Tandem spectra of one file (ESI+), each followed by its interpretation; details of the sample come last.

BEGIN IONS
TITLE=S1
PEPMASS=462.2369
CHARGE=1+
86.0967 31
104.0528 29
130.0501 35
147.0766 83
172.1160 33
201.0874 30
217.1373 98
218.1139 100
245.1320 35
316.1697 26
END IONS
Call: C19H36N5O6S+; most likely C19H35N5O6S as [M+H]+. No structure assigned. Confidence 0.72. Retention time: 1.5 min.
Peaks: m/z 86.0967 C5H12N+; m/z 104.0528 C4H10NS+; m/z 130.0501 C5H8NO3+; m/z 147.0766 C5H11N2O3+; m/z 172.1160 C9H18NS+; m/z 201.0874 C8H13N2O4+; m/z 217.1373 C10H21N2OS+; m/z 218.1139 C8H16N3O4+; m/z 316.1697 C14H26N3O3S+ (loss of C5H10N2O3)

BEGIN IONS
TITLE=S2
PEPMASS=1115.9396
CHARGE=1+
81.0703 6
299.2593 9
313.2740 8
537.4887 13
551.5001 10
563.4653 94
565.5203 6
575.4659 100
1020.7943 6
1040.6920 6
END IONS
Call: Small ions: 81.0703 C6H9+. No confident formula. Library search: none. Retention time: 7.7 min.

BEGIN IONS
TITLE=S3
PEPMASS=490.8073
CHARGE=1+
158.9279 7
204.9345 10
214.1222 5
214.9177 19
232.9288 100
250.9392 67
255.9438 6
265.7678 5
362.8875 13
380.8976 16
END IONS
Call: Likely inorganic or metal-containing ion. Confidence 0.80. Retention time: 7.9 min.

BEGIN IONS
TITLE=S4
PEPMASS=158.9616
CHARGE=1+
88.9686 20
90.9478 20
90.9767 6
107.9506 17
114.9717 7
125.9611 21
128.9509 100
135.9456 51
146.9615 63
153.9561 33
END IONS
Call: Likely inorganic or metal-containing ion. Confidence 0.80. Retention time: 9.0 min.

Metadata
Source: Bacillus subtilis
MS platform: Q Exactive
Title: Bacillus-Fungus interaction IV
Repository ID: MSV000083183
